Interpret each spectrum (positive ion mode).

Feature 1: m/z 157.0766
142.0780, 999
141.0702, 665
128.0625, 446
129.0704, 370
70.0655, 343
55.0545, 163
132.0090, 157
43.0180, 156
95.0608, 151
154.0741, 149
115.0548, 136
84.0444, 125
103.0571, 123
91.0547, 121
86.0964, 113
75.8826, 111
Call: Ion formula probably C10H9N2+. A better scan would help confirm this. Some main peaks are unassigned, so the spectrum may be mixed. Energy setting: 80.

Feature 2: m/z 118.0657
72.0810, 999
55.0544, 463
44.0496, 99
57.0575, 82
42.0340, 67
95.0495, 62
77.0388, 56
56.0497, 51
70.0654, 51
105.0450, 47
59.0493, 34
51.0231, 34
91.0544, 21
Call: The ion is C8H8N+. Possibly formed in the source. Some main peaks are unassigned, so the spectrum may be mixed. Energy setting: 110.

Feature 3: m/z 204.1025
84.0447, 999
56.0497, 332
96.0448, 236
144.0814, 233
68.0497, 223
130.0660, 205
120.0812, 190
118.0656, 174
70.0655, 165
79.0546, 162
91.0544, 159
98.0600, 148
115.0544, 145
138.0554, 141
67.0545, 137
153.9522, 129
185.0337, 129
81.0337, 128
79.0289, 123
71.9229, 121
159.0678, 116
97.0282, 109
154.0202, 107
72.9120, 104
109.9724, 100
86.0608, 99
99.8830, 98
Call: The ion is C12H14NO2+. A better scan would help confirm this. Confidence 0.96. Energy setting: 80.
Assigned peaks: 56.0497 C3H6N+ | 67.0545 C5H7+ | 68.0497 C4H6N+ | 70.0655 C4H8N+ | 79.0546 C6H7+ | 81.0337 C5H5O+ | 84.0447 C4H6NO+ | 86.0608 C4H8NO+ | 91.0544 C7H7+ | 96.0448 C5H6NO+ | 97.0282 C5H5O2+ | 98.0600 C5H8NO+ | 115.0544 C9H7+ (loss of C3H7NO2) | 118.0656 C8H8N+ (loss of C4H6O2) | 120.0812 C8H10N+ (loss of C4H4O2) | 130.0660 C9H8N+ (loss of C3H6O2) | 138.0554 C7H8NO2+ (loss of C5H6) | 144.0814 C10H10N+ (loss of C2H4O2) | 159.0678 C10H9NO+•

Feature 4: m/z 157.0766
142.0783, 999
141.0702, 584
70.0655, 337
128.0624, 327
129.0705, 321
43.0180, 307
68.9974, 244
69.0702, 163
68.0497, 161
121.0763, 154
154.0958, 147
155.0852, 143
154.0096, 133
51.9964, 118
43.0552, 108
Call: Ion formula probably C10H9N2+. A better scan would help confirm this. Some main peaks are unassigned, so the spectrum may be mixed. Energy setting: 80.

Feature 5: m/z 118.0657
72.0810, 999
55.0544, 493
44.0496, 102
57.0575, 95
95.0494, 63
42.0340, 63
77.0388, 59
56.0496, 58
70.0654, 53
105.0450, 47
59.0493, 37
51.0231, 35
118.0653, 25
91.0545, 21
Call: The ion is C8H8N+. Possibly formed in the source. Some main peaks are unassigned, so the spectrum may be mixed. Energy setting: 110.

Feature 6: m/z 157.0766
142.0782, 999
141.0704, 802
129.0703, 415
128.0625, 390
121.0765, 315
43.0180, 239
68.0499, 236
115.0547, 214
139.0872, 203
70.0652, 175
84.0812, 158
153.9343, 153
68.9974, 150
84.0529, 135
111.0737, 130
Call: Ion formula probably C10H9N2+. A better scan would help confirm this. Some main peaks are unassigned, so the spectrum may be mixed. Energy setting: 80.

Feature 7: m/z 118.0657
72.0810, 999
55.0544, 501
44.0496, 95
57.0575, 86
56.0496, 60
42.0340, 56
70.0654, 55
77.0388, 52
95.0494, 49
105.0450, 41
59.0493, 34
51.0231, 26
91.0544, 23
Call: The ion is C8H8N+. Possibly formed in the source. Some main peaks are unassigned, so the spectrum may be mixed. Energy setting: 110.

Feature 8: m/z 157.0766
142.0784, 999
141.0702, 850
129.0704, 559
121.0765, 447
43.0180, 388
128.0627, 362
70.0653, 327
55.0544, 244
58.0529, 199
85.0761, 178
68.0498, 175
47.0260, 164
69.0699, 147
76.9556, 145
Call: Ion formula probably C10H9N2+. A better scan would help confirm this. Energy setting: 80.

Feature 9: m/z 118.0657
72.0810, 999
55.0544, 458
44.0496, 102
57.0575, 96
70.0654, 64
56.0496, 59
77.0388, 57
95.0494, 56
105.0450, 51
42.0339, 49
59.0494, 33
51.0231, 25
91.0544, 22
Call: The ion is C8H8N+. Possibly formed in the source. Some main peaks are unassigned, so the spectrum may be mixed. Energy setting: 110.

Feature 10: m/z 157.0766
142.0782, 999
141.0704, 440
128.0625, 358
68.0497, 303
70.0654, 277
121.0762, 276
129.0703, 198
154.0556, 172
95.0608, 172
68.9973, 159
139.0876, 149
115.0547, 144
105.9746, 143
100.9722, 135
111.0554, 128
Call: Ion formula probably C10H9N2+. A better scan would help confirm this. Some main peaks are unassigned, so the spectrum may be mixed. Energy setting: 80.

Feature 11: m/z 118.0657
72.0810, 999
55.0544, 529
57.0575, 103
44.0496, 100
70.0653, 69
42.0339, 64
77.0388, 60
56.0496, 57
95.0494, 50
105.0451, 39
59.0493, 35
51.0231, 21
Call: The ion is C8H8N+. Possibly formed in the source. Some main peaks are unassigned, so the spectrum may be mixed. Energy setting: 110.

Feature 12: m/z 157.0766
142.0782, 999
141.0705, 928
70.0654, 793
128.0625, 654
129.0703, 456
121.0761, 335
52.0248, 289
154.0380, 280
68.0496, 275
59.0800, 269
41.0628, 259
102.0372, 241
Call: Ion formula probably C10H9N2+. A better scan would help confirm this. Some main peaks are unassigned, so the spectrum may be mixed. Energy setting: 80.

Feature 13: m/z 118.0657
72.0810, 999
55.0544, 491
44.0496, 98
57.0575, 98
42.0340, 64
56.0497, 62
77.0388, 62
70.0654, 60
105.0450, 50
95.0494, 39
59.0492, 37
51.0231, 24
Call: Ion formula probably C8H8N+. Possibly formed in the source. Some main peaks are unassigned, so the spectrum may be mixed. Energy setting: 110.

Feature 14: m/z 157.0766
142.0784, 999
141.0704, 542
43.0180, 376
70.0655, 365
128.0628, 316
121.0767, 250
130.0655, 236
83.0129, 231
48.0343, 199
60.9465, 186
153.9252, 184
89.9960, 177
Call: Ion formula probably C10H9N2+. A better scan would help confirm this. Some main peaks are unassigned, so the spectrum may be mixed. Energy setting: 80.

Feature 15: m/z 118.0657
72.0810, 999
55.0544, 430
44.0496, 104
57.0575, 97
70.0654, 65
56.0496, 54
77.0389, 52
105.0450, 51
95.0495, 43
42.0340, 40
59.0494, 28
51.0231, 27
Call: Ion formula probably C8H8N+. The call may need more than this one scan. Some main peaks are unassigned, so the spectrum may be mixed. Energy setting: 110.

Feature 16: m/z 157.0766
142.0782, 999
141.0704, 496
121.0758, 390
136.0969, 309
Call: Ion formula probably C10H9N2+. A better scan would help confirm this. Some main peaks are unassigned, so the spectrum may be mixed. Energy setting: 80.

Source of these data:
Mass spectrometer: Thermo Orbitrap Exploris 480
Preparation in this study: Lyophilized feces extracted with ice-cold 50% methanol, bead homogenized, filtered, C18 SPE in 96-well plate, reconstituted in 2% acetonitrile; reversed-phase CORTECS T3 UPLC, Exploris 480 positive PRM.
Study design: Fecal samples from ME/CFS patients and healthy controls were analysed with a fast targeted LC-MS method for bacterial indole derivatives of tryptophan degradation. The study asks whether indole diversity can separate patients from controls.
Clinical group: healthy control
Extract: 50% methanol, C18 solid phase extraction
Material: feces
This injection: chromatography: Reversed phase; CORTECS UPLC T3 (50 x 2.1mm, 1.6um)
Title: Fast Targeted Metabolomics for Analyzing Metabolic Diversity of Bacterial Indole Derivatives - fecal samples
